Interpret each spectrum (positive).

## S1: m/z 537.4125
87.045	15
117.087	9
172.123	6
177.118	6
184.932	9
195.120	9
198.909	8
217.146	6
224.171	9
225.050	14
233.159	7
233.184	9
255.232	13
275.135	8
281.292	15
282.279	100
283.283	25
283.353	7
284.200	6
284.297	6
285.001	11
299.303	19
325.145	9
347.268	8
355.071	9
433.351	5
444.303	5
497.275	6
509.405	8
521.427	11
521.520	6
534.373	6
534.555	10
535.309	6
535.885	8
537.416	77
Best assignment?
Ion formula probably C30H58NaO6+. Another ion of the same compound would help confirm this. Some main peaks are unassigned, so the spectrum may be mixed. Eluted at 9.3 min.

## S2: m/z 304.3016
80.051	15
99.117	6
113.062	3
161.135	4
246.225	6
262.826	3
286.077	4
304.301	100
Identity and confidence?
Composition C21H38N+; not identified further. This scan alone may not settle the call. Eluted at 9.4 min.

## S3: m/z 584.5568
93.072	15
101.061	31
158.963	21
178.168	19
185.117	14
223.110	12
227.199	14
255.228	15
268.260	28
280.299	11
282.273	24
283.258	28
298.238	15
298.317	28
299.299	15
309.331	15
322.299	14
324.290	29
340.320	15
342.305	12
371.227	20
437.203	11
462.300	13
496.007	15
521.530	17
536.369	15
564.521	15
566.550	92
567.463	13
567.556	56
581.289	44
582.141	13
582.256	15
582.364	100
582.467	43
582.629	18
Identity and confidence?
Composition C36H74NO4+; not identified further. This scan alone may not settle the call. Eluted at 9.9 min.

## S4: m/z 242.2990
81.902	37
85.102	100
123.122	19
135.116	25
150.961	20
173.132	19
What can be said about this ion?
No formula scored well. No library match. Eluted at 9.3 min.

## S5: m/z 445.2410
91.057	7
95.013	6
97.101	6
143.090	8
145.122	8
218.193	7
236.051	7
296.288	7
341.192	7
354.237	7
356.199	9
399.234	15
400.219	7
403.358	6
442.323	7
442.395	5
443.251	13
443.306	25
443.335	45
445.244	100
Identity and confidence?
Losses from the precursor: CH3NO to 400.219. Low-mass fragments fit 97.101 C7H13+, 95.013 C5H3O2+. No formula scored well. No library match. Eluted at 9.7 min.

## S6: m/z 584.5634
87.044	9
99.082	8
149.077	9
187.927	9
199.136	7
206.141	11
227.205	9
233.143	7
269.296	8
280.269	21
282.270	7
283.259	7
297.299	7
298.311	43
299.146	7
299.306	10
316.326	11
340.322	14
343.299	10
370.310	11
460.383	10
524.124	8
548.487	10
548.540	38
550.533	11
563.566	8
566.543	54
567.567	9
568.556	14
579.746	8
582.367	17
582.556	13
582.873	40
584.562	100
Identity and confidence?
Composition C36H74NO4+; not identified further. This scan alone may not settle the call. Eluted at 9.9 min.

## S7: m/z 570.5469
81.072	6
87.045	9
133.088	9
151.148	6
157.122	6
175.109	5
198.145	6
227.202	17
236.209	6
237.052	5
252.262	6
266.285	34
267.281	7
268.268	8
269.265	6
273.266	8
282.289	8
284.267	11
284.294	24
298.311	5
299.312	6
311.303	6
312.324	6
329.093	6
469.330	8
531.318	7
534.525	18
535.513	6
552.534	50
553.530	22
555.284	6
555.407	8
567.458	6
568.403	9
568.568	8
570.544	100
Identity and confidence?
Tentatively the lipid Cer 35:0;O3 (C35H71NO4, [M+H]+). (p = 0.60). Eluted at 9.6 min.
Peaks:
- 570.544: precursor
- 552.534: C35H70NO3+
- 534.525: C35H68NO2+
- 298.311: C19H40NO+
- 284.294: C18H38NO+
- 266.285: C18H36N+
- 227.202: C14H27O2+
- 157.122: C9H17O2+
- 151.148: C11H19+
- 87.045: C4H7O2+

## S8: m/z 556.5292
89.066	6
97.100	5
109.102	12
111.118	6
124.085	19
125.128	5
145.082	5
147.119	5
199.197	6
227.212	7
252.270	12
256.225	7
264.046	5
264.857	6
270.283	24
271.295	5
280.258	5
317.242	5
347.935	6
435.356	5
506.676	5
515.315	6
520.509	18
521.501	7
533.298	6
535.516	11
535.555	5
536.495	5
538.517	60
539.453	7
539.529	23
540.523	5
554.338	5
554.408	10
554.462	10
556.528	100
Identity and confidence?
Ion formula probably C34H70NO4+. (p = 0.59). Eluted at 9.3 min.
Peaks:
- 556.528: precursor
- 538.517: C34H68NO3+
- 520.509: C34H66NO2+
- 252.270: C17H34N+
- 109.102: C8H13+

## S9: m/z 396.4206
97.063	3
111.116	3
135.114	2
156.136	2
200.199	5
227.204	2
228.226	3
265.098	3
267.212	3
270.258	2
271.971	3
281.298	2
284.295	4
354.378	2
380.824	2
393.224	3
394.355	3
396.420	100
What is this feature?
Ion formula probably C26H54NO+. This scan alone may not settle the call. Eluted at 9.4 min.

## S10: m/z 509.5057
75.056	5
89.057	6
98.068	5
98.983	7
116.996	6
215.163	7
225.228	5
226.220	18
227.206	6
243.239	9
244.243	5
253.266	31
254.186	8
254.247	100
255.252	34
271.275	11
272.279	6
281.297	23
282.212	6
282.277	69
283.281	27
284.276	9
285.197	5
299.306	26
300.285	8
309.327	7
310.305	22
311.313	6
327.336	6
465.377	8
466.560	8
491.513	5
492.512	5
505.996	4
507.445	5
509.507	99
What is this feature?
Ion formula probably C32H65N2O2+. This scan alone may not settle the call. Eluted at 9.7 min.

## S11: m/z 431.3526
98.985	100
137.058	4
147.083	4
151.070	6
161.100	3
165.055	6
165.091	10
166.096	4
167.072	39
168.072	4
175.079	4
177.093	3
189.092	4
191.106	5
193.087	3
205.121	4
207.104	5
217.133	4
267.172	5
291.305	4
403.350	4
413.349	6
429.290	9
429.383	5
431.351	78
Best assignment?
Ion formula probably C28H47O3+. This scan alone may not settle the call. Eluted at 9.2 min.

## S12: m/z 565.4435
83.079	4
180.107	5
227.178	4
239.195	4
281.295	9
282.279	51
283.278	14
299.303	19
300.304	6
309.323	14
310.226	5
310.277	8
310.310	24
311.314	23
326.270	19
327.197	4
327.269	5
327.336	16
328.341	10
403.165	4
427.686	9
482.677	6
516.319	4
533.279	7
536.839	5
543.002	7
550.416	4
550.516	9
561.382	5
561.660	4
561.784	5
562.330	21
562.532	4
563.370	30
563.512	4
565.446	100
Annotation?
Ion formula probably C32H62NaO6+. Another ion of the same compound would help confirm this. Some main peaks are unassigned, so the spectrum may be mixed. Eluted at 9.7 min.

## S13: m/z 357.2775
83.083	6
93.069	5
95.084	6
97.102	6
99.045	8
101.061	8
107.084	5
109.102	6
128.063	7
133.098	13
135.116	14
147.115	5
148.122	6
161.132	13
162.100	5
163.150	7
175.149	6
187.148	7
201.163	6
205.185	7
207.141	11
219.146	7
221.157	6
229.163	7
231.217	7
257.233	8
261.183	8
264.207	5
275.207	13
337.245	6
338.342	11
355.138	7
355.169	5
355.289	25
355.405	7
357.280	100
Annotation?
Ion formula probably C24H37O2+. Eluted at 9.7 min.

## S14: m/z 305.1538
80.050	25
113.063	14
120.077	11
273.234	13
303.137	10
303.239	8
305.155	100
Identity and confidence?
Ion formula probably C16H22ClN4+. This scan alone may not settle the call. Eluted at 9.4 min.

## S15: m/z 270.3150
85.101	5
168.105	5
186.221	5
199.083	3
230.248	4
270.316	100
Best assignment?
Composition C18H40N+; not identified further. Eluted at 9.8 min.

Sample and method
Source: Homo sapiens
Mass spectrometer: maXis impact HD
Study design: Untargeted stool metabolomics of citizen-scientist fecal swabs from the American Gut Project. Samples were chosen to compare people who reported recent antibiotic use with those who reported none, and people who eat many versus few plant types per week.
Extract: 90% ethanol-water
Material: stool (fecal swab)
Method: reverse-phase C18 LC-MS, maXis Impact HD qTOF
Data set: American Gut Phase 1 - Metabolomics
Keywords: human, stool, fecal, metabolome
